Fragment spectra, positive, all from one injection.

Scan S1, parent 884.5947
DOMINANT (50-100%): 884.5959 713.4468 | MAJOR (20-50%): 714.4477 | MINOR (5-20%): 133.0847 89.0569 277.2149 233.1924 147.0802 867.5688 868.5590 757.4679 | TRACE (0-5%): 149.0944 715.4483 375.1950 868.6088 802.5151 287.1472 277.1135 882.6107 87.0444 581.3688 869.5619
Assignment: Neutral losses: NH3 to 867.5688. By mass alone: 87.0444 C4H7O2+. No formula scored well. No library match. Retention time: 12.9 min.

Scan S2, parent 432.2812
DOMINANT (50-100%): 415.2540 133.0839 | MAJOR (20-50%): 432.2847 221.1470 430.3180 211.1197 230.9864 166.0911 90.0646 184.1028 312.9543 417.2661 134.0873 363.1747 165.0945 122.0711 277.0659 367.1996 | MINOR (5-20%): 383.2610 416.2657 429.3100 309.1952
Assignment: Composition C18H42NO10+; not identified further. A better scan would help confirm this. Retention time: 12.9 min.

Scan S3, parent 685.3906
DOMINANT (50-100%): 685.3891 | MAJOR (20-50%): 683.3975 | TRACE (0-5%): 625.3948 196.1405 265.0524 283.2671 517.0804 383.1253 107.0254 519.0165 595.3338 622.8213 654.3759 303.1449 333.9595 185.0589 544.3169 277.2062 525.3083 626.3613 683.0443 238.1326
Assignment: Composition C34H62KO11+; not identified further. Another ion of the same compound would help confirm this. Retention time: 12.9 min.

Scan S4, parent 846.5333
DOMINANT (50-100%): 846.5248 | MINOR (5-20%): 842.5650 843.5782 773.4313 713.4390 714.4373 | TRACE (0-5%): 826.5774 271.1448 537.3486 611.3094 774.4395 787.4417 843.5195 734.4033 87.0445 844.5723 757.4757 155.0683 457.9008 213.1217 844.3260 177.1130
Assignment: Composition C36H80NO20+; not identified further. Another ion of the same compound would help confirm this. Retention time: 13.0 min.

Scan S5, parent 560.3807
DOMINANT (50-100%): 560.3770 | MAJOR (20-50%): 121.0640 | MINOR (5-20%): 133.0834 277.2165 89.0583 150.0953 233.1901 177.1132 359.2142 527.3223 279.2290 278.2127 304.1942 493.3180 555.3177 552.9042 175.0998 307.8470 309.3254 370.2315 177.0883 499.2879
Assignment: Ion formula probably C29H54NO9+. The call may need more than this one scan. Retention time: 13.0 min.

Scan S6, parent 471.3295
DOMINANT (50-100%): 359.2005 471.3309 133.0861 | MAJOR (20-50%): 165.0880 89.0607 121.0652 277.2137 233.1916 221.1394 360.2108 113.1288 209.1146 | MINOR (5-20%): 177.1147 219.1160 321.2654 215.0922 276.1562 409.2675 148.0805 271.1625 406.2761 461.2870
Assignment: Ion formula probably C26H47O7+. A better scan would help confirm this. Retention time: 13.0 min.

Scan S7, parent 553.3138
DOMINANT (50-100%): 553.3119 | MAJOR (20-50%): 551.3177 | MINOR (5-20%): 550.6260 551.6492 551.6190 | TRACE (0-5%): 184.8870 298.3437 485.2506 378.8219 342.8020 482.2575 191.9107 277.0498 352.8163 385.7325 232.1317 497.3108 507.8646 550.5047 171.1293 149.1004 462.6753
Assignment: Ion formula probably C28H50KO8+. Another ion of the same compound would help confirm this. Retention time: 13.0 min.

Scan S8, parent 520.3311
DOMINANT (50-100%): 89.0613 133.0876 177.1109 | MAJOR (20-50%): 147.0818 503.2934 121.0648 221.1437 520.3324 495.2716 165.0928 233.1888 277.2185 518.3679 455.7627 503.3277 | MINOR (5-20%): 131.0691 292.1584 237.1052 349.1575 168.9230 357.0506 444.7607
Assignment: Ion formula probably C22H50NO12+. A better scan would help confirm this. Retention time: 13.0 min.

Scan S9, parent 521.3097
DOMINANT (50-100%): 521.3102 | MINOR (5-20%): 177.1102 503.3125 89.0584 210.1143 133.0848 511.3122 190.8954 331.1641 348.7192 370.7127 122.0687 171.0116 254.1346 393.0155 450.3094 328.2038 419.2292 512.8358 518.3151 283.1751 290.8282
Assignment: By mass alone: 89.0584 C4H9O2+. Often a marker: 89.0584 (polyethylene glycol unit); isomers are possible. No formula scored well. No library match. Retention time: 13.0 min.

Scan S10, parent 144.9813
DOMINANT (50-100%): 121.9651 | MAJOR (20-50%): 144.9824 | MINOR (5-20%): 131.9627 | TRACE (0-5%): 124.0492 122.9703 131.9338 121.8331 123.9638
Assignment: Likely inorganic or metal-containing ion. Retention time: 13.1 min.

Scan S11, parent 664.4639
DOMINANT (50-100%): 664.4650 [C34H66NO11+ precursor] | MINOR (5-20%): 647.4373 [C34H63O11+ loss of NH3] 233.1888 [C16H25O+] 648.4410 133.0856 [C6H13O3+] 277.2158 [C18H29O2+] 89.0597 [C4H9O2+] | TRACE (0-5%): 177.1119 [C8H17O4+] 121.0638 [C8H9O+] 165.0900 [C10H13O2+] 278.2199 147.0785 [C10H11O+] 149.0954 [C10H13O+] 234.1923 535.3090 [C26H47O11+] 649.4445 209.1190 87.0444 [C4H7O2+] 221.1360 [C10H21O5+] 321.2426 [C20H33O3+] 259.2014 175.0953 [C8H15O4+]
Assignment: [M+NH4]+ of C34H62O11; best candidate, uncertain: Oxtoxynol-10, CC(C)(C)CC(C)(C)c1ccc(OCCOCCOCCOCCOCCOCCOCCOCCOCCOCCO)cc1. Retention time: 13.1 min.
Structure candidates for C34H62O11 [M+NH4]+, most likely first: Oxtoxynol-10, CC(C)(C)CC(C)(C)c1ccc(OCCOCCOCCOCCOCCOCCOCCOCCOCCOCCO)cc1: 60% | CCCCCCCCc1ccc(OCCOCCOCCOCCOCCOCCOCCOCCOCCOCCO)cc1: 10% | CCCCCC(C)(C)c1ccc(OCCOCCOCCOCCOCCOCCOCCOCCOCCOCCO)cc1: 4% | something else: 26%

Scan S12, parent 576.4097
DOMINANT (50-100%): 576.4100 [C30H58NO9+ precursor] | MAJOR (20-50%): 559.3827 [C30H55O9+ loss of NH3] | MINOR (5-20%): 560.3861 233.1891 [C16H25O+ from *CCOc1ccc(C(C)(C)CC(C)(C)C)cc1] 277.2154 [C18H29O2+ from *CCOCCOc1ccc(C(C)(C)CC(C)(C)C)cc1] 133.0856 [C6H13O3+ from *CCOCCOCCO] 447.2579 [C22H39O9+ from *c1ccc(OCCOCCOCCOCCOCCOCCOCCOCCO)cc1] 89.0589 [C4H9O2+ from *CCOCCO] | TRACE (0-5%): 177.1114 [C8H17O4+ from *CCOCCOCCOCCO] 165.0900 [C10H13O2+] 121.0647 [C8H9O+] 561.3891 221.1363 [C10H21O5+ from *CCOCCOCCOCCOCCO] 321.2411 209.1160 [C12H17O3+] 234.1919 448.2643 147.0788 278.2196 515.3568 574.3950 365.2622
Assignment: Likely Anapoe-X-114, CC(C)(C)CC(C)(C)c1ccc(OCCOCCOCCOCCOCCOCCOCCOCCO)cc1 (C30H54O9, [M+NH4]+). Retention time: 13.1 min.
Structure candidates for C30H54O9 [M+NH4]+, most likely first: Anapoe-X-114, CC(C)(C)CC(C)(C)c1ccc(OCCOCCOCCOCCOCCOCCOCCOCCO)cc1: 75% | CCCCCCCCc1ccc(OCCOCCOCCOCCOCCOCCOCCOCCO)cc1: 4% | something else: 21%

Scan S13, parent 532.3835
DOMINANT (50-100%): 532.3832 [C28H54NO8+ precursor] 515.3566 [C28H51O8+ loss of NH3] | MAJOR (20-50%): 403.2306 [C20H35O8+ from *c1ccc(OCCOCCOCCOCCOCCOCCOCCO)cc1] | MINOR (5-20%): 516.3578 277.2164 [C18H29O2+ from *CCOCCOc1ccc(C(C)(C)CC(C)(C)C)cc1] 233.1900 [C16H25O+ from *CCOc1ccc(C(C)(C)CC(C)(C)C)cc1] 133.0855 89.0593 121.0642 [C8H9O+] 165.0895 [C10H13O2+] 177.1111 321.2406 517.3622 147.0795 [C10H11O+] | TRACE (0-5%): 404.2322 234.1928 209.1140 278.2176 149.0948 315.1790 322.2409 221.1398
Assignment: Likely CC(C)(C)CC(C)(C)c1ccc(OCCOCCOCCOCCOCCOCCOCCO)cc1 (C28H50O8, [M+NH4]+). Retention time: 13.1 min.
Structure candidates for C28H50O8 [M+NH4]+, most likely first: CC(C)(C)CC(C)(C)c1ccc(OCCOCCOCCOCCOCCOCCOCCO)cc1: 76% | CCCCCC(C)(C)c1ccc(OCCOCCOCCOCCOCCOCCOCCO)cc1: 4% | something else: 20%

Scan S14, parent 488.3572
DOMINANT (50-100%): 471.3310 [C26H47O7+ loss of NH3] 488.3572 [C26H50NO7+ precursor] | MAJOR (20-50%): 359.2064 [C18H31O7+ from *c1ccc(OCCOCCOCCOCCOCCOCCO)cc1] 472.3354 | MINOR (5-20%): 133.0848 277.2143 89.0601 233.1890 [C16H25O+ from *CCOc1ccc(C(C)(C)CC(C)(C)C)cc1] 360.2052 121.0647 [C8H9O+] 165.0901 [C10H13O2+] 177.1118 | TRACE (0-5%): 473.3376 147.0806 209.1174 278.2210 321.2410 361.2108 315.1816 150.0676 271.1552 243.1161
Assignment: Likely CC(C)(C)CC(C)(C)c1ccc(OCCOCCOCCOCCOCCOCCO)cc1 (C26H46O7, [M+NH4]+). Retention time: 13.1 min.
Structure candidates for C26H46O7 [M+NH4]+, most likely first: CC(C)(C)CC(C)(C)c1ccc(OCCOCCOCCOCCOCCOCCO)cc1: 77% | something else: 23%

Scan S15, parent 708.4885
DOMINANT (50-100%): 708.4885 [C36H70NO12+ precursor] | MINOR (5-20%): 691.4631 [C36H67O12+ loss of NH3] 233.1897 [C16H25O+] 277.2154 [C18H29O2+] 133.0860 [C6H13O3+] 89.0603 [C4H9O2+] 692.4644 | TRACE (0-5%): 121.0631 [C8H9O+] 165.0909 [C10H13O2+] 234.1897 177.1128 [C8H17O4+] 147.0793 [C10H11O+] 175.0984 693.4638 87.0432 [C4H7O2+] 259.2097 163.1126 [C11H15O+] 278.2201 209.1144 [C12H17O3+] 159.1176 [C12H15+] 321.2402 [C20H33O3+] 271.1559
Assignment: [M+NH4]+ of C36H66O12; best candidate, uncertain: Octoxynol-11, CC(C)(C)CC(C)(C)c1ccc(OCCOCCOCCOCCOCCOCCOCCOCCOCCOCCOCCO)cc1. Retention time: 13.1 min.
Structure candidates for C36H66O12 [M+NH4]+, most likely first: Octoxynol-11, CC(C)(C)CC(C)(C)c1ccc(OCCOCCOCCOCCOCCOCCOCCOCCOCCOCCOCCO)cc1: 51% | CCCCCCCCc1ccc(OCCOCCOCCOCCOCCOCCOCCOCCOCCOCCOCCO)cc1: 11% | something else: 38%

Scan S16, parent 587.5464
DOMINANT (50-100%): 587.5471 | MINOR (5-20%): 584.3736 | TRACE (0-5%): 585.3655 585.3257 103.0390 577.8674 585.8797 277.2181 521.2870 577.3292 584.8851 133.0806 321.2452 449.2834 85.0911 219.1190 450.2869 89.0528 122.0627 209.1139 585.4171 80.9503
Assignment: Composition C36H72N2NaO2+; not identified further. Another ion of the same compound would help confirm this. Retention time: 13.1 min.

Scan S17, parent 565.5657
DOMINANT (50-100%): 282.2789 [C18H36NO+] 310.3103 [C20H40NO+] 565.5662 [C36H73N2O2+ precursor] | MINOR (5-20%): 283.2815 309.3250 [C20H41N2+] 311.3186 327.3385 [C20H43N2O+] 299.3024 [C18H39N2O+] 310.2701 [C19H36NO2+] 281.2935 [C18H37N2+] 328.3391 | TRACE (0-5%): 282.2374 300.3133 226.9505 563.8370 547.3428 291.1980 243.0908 555.8544 210.1129 528.4057 213.1430
Assignment: [M+H]+ of C36H72N2O2; probably N-[2-(hexadecanoylamino)ethyl]octadecanamide, CCCCCCCCCCCCCCCCCC(=O)NCCNC(=O)CCCCCCCCCCCCCCC or a near isomer. Retention time: 13.2 min.
Structure candidates for C36H72N2O2 [M+H]+, most likely first: N-[2-(hexadecanoylamino)ethyl]octadecanamide, CCCCCCCCCCCCCCCCCC(=O)NCCNC(=O)CCCCCCCCCCCCCCC: 72% | something else: 28%

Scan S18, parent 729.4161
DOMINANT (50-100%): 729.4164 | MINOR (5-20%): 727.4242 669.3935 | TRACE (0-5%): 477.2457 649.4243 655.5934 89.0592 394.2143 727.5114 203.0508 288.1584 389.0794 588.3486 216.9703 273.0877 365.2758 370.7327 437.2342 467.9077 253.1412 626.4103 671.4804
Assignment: Composition C36H66KO12+; not identified further. Another ion of the same compound would help confirm this. Retention time: 13.2 min.

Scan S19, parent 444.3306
DOMINANT (50-100%): 427.3041 [C24H43O6+ loss of NH3] 315.1771 [C16H27O6+ from *c1ccc(OCCOCCOCCOCCOCCO)cc1] | MAJOR (20-50%): 444.3309 [C24H46NO6+ precursor] 428.3093 | MINOR (5-20%): 121.0638 [C8H9O+] 133.0843 316.1795 233.1893 [C16H25O+ from *CCOc1ccc(C(C)(C)CC(C)(C)C)cc1] 277.2139 89.0600 165.0901 [C10H13O2+] 209.1143 | TRACE (0-5%): 429.3082 147.0818 221.1371 227.1265 234.1943 149.0965 107.9632 321.2450 177.1097 278.2181
Assignment: Likely CC(C)(C)CC(C)(C)c1ccc(OCCOCCOCCOCCOCCO)cc1 (C24H42O6, [M+NH4]+). Retention time: 13.2 min.
Structure candidates for C24H42O6 [M+NH4]+, most likely first: CC(C)(C)CC(C)(C)c1ccc(OCCOCCOCCOCCOCCO)cc1: 75% | CCCCCC(C)(C)c1ccc(OCCOCCOCCOCCOCCO)cc1: 5% | something else: 20%

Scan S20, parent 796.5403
DOMINANT (50-100%): 796.5382 [C40H78NO14+ precursor] | MINOR (5-20%): 233.1883 [C16H25O+] 277.2151 [C18H29O2+] 779.5063 [C40H75O14+ loss of NH3] 625.4000 133.0854 [C6H13O3+] 89.0584 [C4H9O2+] | TRACE (0-5%): 780.5186 121.0629 [C8H9O+] 234.1932 626.3948 177.1162 321.2379 131.0741 269.2470 [C17H33O2+] 165.0909 [C10H13O2+] 551.2922 199.0985 781.5263 149.0961 [C10H13O+] 278.2057 134.0861
Assignment: Ion formula probably C40H78NO14+. Retention time: 13.2 min.

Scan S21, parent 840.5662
DOMINANT (50-100%): 840.5677 [C42H82NO15+ precursor] 669.4175 | MAJOR (20-50%): 233.1902 [C16H25O+] 277.2123 133.0874 89.0589 [C4H9O2+] 670.4141 | MINOR (5-20%): 823.5250 177.1239 824.5421 165.0896 [C10H13O2+] 150.0666 209.1138 278.2080 331.1734 [C16H27O7+] 149.0936 | TRACE (0-5%): 175.0916 259.2025 [C18H27O+] 713.4316 [C34H65O15+] 157.0479 [C7H9O4+] 537.3418 159.1201
Assignment: Composition C42H82NO15+; not identified further. A better scan would help confirm this. Retention time: 13.2 min.

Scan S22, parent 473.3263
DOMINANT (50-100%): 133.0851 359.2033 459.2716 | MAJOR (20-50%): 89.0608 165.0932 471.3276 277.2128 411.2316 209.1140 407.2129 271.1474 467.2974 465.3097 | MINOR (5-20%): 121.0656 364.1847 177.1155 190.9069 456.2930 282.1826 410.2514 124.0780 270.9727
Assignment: Ion formula probably C26H47O7+. What was isolated is the M+2 isotope of that ion. Retention time: 13.2 min.

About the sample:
Organism: Citrus sinensis
MS platform: maXis 4G
Material: leaf
Extract: ethanol (100%)
Title: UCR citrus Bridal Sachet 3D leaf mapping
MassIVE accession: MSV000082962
